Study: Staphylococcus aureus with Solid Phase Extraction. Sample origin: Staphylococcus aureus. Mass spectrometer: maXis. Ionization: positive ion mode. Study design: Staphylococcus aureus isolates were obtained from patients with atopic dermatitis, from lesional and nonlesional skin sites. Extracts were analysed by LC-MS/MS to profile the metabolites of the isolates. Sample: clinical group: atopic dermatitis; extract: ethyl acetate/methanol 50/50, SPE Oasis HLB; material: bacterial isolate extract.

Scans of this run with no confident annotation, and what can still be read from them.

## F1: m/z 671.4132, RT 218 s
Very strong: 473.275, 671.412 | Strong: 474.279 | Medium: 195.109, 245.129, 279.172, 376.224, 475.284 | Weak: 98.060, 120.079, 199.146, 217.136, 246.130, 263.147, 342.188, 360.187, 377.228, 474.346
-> [M+H]+ of C35H54N6O7; a weak lead is CC(C)CC(NC(=O)C(Cc1ccccc1)NC(=O)C1CCCN1C(=O)C1CCCN1C(=O)C(NC(=O)C(N)C(C)C)C(C)C)C(=O)O or something close to it. Estimated probability 0.57.
Possible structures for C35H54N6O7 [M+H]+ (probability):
- CC(C)CC(NC(=O)C(Cc1ccccc1)NC(=O)C1CCCN1C(=O)C1CCCN1C(=O)C(NC(=O)C(N)C(C)C)C(C)C)C(=O)O 57%
- CCC(C)C(NC(=O)C(Cc1ccccc1)NC(=O)C1CCCN1C(=O)C1CCCN1C(=O)C(NC(=O)C(N)C(C)C)C(C)C)C(=O)O (in silico) 5%
- none of these 38%
Peak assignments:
- 195.109 C5H15N4O4+
- 671.412 precursor

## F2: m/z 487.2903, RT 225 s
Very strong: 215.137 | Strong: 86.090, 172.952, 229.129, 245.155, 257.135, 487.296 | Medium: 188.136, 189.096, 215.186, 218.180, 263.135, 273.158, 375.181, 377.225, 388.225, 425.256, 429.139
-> Tentative composition C26H39N4O5+. A better scan would help confirm this. Estimated probability 0.74.
Peak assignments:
- 189.096 C6H13N4O3+
- 215.137 C10H19N2O3+
- 215.186 C10H23N4O+
- 229.129 C9H17N4O3+
- 245.155 C16H21O2+
- 257.135 C13H21O5+
- 263.135 C9H19N4O5+
- 273.158 C16H21N2O2+
- 425.256 C24H33N4O3+ (C2H6O2 lost)

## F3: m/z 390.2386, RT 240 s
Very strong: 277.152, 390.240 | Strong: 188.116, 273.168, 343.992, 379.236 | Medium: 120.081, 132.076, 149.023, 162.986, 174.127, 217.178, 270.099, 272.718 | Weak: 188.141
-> Tentative composition C21H32N3O4+. Estimated probability 0.51.
Possible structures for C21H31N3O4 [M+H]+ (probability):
- CCC(C)C(N)C(=O)N1CCC(C(=O)NC(Cc2ccccc2)C(=O)O)CC1 44%
- none of these 56%
Peak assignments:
- 120.081 C8H10N+
- 132.076 C4H10N3O2+
- 149.023 C8H5O3+
- 174.127 C12H16N+
- 188.116 C11H14N3+
- 217.178 C12H25O3+
- 277.152 C15H21N2O3+
- 390.240 precursor

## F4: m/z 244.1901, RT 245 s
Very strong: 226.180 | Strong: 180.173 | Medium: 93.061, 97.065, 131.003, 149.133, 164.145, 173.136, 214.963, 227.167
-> [M+H]+ of C13H25NO3; probably N-Undecanoylglycine, CCCCCCCCCCC(=O)NCC(=O)O or a near isomer. Estimated probability 0.71.
Possible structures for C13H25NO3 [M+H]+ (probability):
- N-Undecanoylglycine, CCCCCCCCCCC(=O)NCC(=O)O 71%
- none of these 29%
Peak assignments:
- 97.065 C6H9O+
- 149.133 C11H17+ (C2H9NO3 lost)
- 180.173 C12H22N+ (CH2O2 + H2O lost)
- 226.180 C13H24NO2+ (H2O lost)

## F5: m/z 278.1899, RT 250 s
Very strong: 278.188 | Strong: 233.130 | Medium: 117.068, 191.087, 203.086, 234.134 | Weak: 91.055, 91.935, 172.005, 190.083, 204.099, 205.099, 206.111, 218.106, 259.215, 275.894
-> Composition C20H24N+; not identified further. A better scan would help confirm this. Estimated probability 0.97.
Peak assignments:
- 91.055 C7H7+
- 191.087 C15H11+ (C5H13N lost)
- 205.099 C16H13+ (C4H11N lost)
- 233.130 C18H17+ (C2H7N lost)
- 278.188 precursor

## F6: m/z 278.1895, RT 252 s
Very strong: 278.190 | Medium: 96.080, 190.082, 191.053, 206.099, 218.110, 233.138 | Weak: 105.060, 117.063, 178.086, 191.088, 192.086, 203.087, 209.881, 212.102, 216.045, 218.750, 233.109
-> Composition C20H24N+; not identified further. A better scan would help confirm this.

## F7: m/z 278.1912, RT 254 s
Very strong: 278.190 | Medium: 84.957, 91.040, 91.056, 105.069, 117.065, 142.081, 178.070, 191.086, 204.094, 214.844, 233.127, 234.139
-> Composition C20H24N+; not identified further.

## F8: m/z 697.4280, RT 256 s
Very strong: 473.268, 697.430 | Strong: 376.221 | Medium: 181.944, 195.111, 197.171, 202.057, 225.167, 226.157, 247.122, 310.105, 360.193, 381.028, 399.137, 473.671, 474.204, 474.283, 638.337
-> Likely formula C37H56N6O7 ([M+H]+, ion C37H57N6O7+). A better scan would help confirm this. Estimated probability 0.90.
Peak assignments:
- 195.111 C10H15N2O2+
- 202.057 C5H8N5O4+
- 225.167 C6H21N6O3+
- 226.157 C16H20N+
- 247.122 C17H15N2+
- 399.137 C18H19N6O5+
- 697.430 precursor

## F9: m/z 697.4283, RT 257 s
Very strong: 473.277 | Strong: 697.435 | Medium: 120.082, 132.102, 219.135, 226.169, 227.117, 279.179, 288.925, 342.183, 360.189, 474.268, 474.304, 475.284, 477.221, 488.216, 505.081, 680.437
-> Likely formula C37H56N6O7 ([M+H]+, ion C37H57N6O7+). Likely class: Polypeptides. A better scan would help confirm this. Estimated probability 0.90.
Peak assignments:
- 120.082 C8H10N+
- 132.102 C6H14NO2+
- 227.117 C14H15N2O+
- 488.216 C23H30N5O7+

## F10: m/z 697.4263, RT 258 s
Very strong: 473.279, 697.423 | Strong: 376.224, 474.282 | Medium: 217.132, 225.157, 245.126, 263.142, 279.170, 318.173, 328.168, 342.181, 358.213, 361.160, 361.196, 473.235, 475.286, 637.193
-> Likely formula C37H56N6O7 ([M+H]+, ion C37H57N6O7+). Likely class: Polypeptides. Estimated probability 0.90.
Peak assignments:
- 217.132 C13H17N2O+
- 263.142 C19H19O+
- 279.170 C15H23N2O3+
- 473.235 C24H33N4O6+
- 697.423 precursor

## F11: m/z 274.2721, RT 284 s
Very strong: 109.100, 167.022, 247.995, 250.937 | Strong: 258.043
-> Tentative composition C16H36NO2+. A better scan would help confirm this.

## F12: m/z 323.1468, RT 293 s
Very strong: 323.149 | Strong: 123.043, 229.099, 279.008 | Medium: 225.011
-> Tentative composition C15H24NaO6+. A better scan would help confirm this.

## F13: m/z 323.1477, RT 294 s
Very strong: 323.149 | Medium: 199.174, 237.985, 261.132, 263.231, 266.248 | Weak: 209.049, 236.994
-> Tentative composition C15H24NaO6+. A better scan would help confirm this.

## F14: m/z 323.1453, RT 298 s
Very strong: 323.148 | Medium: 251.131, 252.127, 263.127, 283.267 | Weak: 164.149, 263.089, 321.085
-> Tentative composition C15H24NaO6+. A better scan would help confirm this.

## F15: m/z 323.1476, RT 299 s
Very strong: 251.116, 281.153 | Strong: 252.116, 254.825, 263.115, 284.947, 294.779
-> Tentative composition C15H24NaO6+. A better scan would help confirm this.

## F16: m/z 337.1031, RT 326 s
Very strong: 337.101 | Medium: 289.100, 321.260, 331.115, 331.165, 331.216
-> Composition C18H18NaO5+; not identified further. This ion alone may not settle the call.

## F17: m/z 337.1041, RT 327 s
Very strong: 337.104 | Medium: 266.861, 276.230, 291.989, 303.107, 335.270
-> Composition C18H18NaO5+; not identified further. This ion alone may not settle the call.

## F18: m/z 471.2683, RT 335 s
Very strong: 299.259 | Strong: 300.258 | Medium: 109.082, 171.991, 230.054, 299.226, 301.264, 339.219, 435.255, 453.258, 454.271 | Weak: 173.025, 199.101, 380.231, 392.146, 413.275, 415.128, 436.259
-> Probably LPG 15:0, C21H43O9P, as [M+H]+. Estimated probability 0.85.
Peak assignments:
- 299.259 C18H35O3+
- 339.219 C19H31O5+
- 453.258 C21H42O8P+ (H2O lost)

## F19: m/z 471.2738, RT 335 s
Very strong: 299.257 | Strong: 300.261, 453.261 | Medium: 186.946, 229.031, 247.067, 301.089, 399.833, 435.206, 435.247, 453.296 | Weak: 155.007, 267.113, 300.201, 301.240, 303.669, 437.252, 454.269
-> A weak lead: LPG 15:0, C21H43O9P, [M+H]+. A better scan would help confirm this. Estimated probability 0.69.
Peak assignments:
- 299.257 C18H35O3+
- 435.247 C21H40O7P+ (2 H2O lost)
- 453.261 C21H42O8P+ (H2O lost)

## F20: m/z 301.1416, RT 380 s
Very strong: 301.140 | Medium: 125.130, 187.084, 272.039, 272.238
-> Tentative composition C16H22NaO4+. A better scan would help confirm this.

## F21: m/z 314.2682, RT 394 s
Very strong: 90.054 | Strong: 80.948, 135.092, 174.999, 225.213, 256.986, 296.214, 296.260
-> Precursor loses H2O to 296.260. By mass alone: 90.054 C3H8NO2+.

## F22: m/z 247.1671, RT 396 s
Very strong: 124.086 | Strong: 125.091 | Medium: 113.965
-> Tentative composition C12H19N6+. A better scan would help confirm this. Estimated probability 0.86.
Peak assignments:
- 124.086 C6H10N3+

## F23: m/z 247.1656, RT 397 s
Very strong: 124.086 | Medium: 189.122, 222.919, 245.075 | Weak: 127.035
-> Tentative composition C12H19N6+. A better scan would help confirm this. Estimated probability 0.86.
Peak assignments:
- 124.086 C6H10N3+

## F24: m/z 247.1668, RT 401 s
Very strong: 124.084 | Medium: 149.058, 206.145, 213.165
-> Tentative composition C12H19N6+. A better scan would help confirm this. Some main peaks are unassigned, so the spectrum may be mixed.

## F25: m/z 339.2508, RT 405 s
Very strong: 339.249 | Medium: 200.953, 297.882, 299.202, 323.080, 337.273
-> Tentative composition C18H36NaO4+.
